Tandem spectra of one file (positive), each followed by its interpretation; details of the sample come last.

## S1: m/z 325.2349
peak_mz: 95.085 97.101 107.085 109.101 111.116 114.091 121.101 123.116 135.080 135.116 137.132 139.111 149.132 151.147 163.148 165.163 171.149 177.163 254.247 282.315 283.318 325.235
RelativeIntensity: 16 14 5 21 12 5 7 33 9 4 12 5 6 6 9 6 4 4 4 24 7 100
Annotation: Low-mass fragments fit 165.163 C12H21+, 163.148 C12H19+, 151.147 C11H19+, 149.132 C11H17+, 137.132 C10H17+, 135.116 C10H15+, 123.116 C9H15+, 121.101 C9H13+, 111.116 C8H15+, 109.101 C8H13+, 107.085 C8H11+, 97.101 C7H13+, 95.085 C7H11+. RT 21.7 min.

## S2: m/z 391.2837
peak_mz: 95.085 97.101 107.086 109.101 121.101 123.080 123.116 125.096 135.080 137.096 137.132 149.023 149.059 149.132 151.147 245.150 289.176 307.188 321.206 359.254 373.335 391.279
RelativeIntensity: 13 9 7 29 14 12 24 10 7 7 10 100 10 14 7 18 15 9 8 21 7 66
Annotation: Low-mass fragments fit 151.147 C11H19+, 149.132 C11H17+, 137.132 C10H17+, 123.116 C9H15+, 121.101 C9H13+, 109.101 C8H13+, 107.086 C8H11+, 97.101 C7H13+, 95.085 C7H11+. Tentative formulas, best first: C24H39O4+, score 0.49. RT 21.4 min.

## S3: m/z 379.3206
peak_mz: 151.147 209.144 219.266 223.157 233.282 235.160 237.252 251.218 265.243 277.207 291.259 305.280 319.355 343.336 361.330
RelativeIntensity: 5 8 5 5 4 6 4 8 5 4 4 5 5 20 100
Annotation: Composition C24H43O3+; not identified further. This scan alone may not settle the call. Some main peaks are unassigned, so the spectrum may be mixed. RT 20.4 min.

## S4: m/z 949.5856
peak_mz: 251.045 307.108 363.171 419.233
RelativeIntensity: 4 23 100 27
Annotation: Best ion formula, uncertain: C56H87O8P2+. RT 21.1 min.
Candidates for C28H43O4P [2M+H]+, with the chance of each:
bis(2,4-ditert-butylphenyl) hydrogen phosphate, CC(C)(C)c1ccc(OP(=O)(O)Oc2ccc(C(C)(C)C)cc2C(C)(C)C)c(C(C)(C)C)c1, p=0.30
none of these, p=0.70

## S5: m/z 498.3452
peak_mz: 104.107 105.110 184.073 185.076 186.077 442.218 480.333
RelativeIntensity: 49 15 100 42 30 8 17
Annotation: Composition C24H51NO7P+; not identified further. What was isolated is the M+2 isotope of that ion. RT 20.8 min.

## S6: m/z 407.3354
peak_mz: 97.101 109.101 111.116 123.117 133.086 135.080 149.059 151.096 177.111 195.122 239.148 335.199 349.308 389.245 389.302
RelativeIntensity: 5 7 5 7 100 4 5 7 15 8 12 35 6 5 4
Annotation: Ion C22H47O6+, likely [M+H]+ of C22H46O6; structure open. Class: Organooxygen compounds. RT 20.7 min.
Candidates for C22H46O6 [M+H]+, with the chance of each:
Laureth-5, CCCCCCCCCCCCOCCOCCOCCOCCOCCO, p=0.20
none of these, p=0.80
Peak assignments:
97.101 C7H13+
109.101 C8H13+
111.116 C8H15+
123.117 C9H15+
135.080 C9H11O+
151.096 C6H15O4+
195.122 C8H19O5+
239.148 C10H23O6+ loss of C12H24

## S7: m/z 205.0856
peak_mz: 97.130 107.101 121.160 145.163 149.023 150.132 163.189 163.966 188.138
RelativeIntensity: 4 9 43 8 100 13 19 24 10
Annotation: Ion C12H13O3+, likely [M+H]+ of C12H12O3; structure open. RT 20.9 min.

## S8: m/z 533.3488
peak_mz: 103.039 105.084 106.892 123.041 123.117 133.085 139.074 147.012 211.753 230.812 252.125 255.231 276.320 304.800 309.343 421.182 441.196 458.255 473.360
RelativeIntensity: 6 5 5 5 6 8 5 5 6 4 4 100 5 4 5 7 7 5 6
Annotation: Low-mass fragments fit 123.117 C9H15+, 103.039 C4H7O3+. RT 21.5 min.

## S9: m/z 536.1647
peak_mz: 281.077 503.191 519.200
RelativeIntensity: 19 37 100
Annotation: Likely siloxane background ion. This scan alone may not settle the call. RT 20.7 min.

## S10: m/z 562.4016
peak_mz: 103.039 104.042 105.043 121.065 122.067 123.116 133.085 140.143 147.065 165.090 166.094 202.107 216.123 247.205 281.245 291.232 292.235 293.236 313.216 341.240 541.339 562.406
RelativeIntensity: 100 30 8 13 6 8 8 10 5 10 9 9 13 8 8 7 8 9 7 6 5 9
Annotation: Low-mass fragments fit 140.143 C9H18N+, 123.116 C9H15+, 103.039 C4H7O3+. RT 19.9 min.

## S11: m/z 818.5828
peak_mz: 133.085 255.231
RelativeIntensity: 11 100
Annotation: [M+NH4]+ of C40H80O15; a weak lead is CCCCCCCCCCCCCC(=O)OCCOCCOCCOCCOCCOCCOCCOCCOCCOCCOCCOCCOCCO or something close to it. Class: Fatty Acyls. RT 19.9 min.
Candidates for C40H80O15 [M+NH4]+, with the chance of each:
CCCCCCCCCCCCCC(=O)OCCOCCOCCOCCOCCOCCOCCOCCOCCOCCOCCOCCOCCO, p=0.45
none of these, p=0.55
Peak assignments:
133.085 C6H13O3+
255.231 C16H31O2+

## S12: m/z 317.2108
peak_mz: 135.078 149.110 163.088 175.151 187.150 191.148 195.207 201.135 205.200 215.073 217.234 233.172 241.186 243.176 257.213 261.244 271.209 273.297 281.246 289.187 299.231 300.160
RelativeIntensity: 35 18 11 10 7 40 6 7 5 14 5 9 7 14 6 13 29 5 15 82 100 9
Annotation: Composition C20H29O3+; not identified further. This scan alone may not settle the call. RT 21.4 min.

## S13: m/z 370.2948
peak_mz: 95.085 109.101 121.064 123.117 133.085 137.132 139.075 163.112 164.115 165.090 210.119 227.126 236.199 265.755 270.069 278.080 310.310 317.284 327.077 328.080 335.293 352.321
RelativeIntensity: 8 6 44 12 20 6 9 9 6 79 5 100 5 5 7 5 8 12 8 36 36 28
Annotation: Low-mass fragments fit 137.132 C10H17+, 123.117 C9H15+, 109.101 C8H13+, 95.085 C7H11+. Tentative formulas, best first: C21H40NO4+, score 0.28. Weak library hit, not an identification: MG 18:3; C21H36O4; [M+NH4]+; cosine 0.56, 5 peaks. RT 19.2 min.

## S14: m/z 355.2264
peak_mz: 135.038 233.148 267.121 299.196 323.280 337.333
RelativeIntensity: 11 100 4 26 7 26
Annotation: Composition C23H31O3+; not identified further. This scan alone may not settle the call. Some main peaks are unassigned, so the spectrum may be mixed. RT 21.4 min.

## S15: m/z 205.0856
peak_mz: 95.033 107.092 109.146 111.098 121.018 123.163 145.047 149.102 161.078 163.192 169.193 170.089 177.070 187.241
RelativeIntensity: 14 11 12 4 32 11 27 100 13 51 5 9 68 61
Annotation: Composition C12H13O3+; not identified further. This scan alone may not settle the call. Some main peaks are unassigned, so the spectrum may be mixed. RT 19.7 min.

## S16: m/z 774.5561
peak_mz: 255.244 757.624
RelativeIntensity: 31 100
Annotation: Composition C38H80NO14+; not identified further. This scan alone may not settle the call. Some main peaks are unassigned, so the spectrum may be mixed. RT 20.1 min.

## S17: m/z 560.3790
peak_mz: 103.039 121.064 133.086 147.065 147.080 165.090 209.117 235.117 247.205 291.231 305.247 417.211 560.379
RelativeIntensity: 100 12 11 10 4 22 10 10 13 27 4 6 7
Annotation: [M+NH4]+ of C29H50O9; a weak lead is CCCCCCCCCc1ccc(OCCOCCOCCOCCOCCOCCOCC(=O)O)cc1 or something close to it. RT 20.0 min.
Candidates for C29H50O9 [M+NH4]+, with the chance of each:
CCCCCCCCCc1ccc(OCCOCCOCCOCCOCCOCCOCC(=O)O)cc1, p=0.10
CCC(C)CCC(CC)c1ccc(OCCOCCOCCOCCOCCOCCOCC(=O)O)cc1, p=0.06
none of these, p=0.84
Peak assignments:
103.039 C4H7O3+
121.064 C8H9O+
133.086 C6H13O3+
147.065 C6H11O4+
147.080 C10H11O+
165.090 C10H13O2+
209.117 C12H17O3+
235.117 C10H19O6+
247.205 C17H27O+
291.231 C19H31O2+
305.247 C20H33O2+
417.211 C20H33O9+ loss of C9H21N
560.379 C29H54NO9+ precursor

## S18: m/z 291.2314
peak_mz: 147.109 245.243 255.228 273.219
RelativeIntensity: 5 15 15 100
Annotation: Ion C19H31O2+, likely [M+H]+ of C19H30O2; structure open. This scan alone may not settle the call. RT 19.4 min.
Peak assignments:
273.219 C19H29O+ loss of H2O

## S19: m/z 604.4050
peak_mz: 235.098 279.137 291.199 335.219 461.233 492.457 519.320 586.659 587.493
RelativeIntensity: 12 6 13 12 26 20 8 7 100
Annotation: Best ion formula, uncertain: C31H58NO10+. This scan alone may not settle the call. Some main peaks are unassigned, so the spectrum may be mixed. RT 19.6 min.

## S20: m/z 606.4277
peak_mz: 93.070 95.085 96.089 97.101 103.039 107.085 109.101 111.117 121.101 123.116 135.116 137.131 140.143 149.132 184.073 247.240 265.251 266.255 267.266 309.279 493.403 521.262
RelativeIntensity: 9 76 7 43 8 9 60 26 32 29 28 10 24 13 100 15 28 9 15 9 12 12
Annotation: Low-mass fragments fit 149.132 C11H17+, 140.143 C9H18N+, 135.116 C10H15+, 123.116 C9H15+, 121.101 C9H13+, 111.117 C8H15+, 109.101 C8H13+, 107.085 C8H11+, 103.039 C4H7O3+, 97.101 C7H13+, 95.085 C7H11+, 93.070 C7H9+. Tentative formulas, best first: C35H61NO5P+, score 0.13. RT 21.3 min.

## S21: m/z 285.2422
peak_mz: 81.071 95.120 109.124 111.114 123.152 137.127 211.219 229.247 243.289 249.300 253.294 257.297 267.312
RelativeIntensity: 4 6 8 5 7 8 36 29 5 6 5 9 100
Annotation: Composition C17H33O3+; not identified further. This scan alone may not settle the call. Some main peaks are unassigned, so the spectrum may be mixed. RT 21.7 min.

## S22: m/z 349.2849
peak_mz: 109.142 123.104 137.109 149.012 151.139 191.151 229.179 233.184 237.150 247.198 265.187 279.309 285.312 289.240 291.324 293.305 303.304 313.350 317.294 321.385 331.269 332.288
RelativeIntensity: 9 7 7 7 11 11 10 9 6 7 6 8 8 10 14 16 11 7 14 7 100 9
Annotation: Best ion formula, uncertain: C21H37N2O2+. Some main peaks are unassigned, so the spectrum may be mixed. RT 19.6 min.

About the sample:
Species: Homo sapiens
Acquired on: LTQ Orbitrap Velos
Study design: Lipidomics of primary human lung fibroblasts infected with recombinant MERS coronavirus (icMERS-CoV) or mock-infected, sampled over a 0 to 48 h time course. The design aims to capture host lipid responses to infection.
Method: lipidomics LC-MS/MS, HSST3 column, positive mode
Treatment: mock infection (control)
Material: primary lung fibroblasts
Time: 0 h
Title: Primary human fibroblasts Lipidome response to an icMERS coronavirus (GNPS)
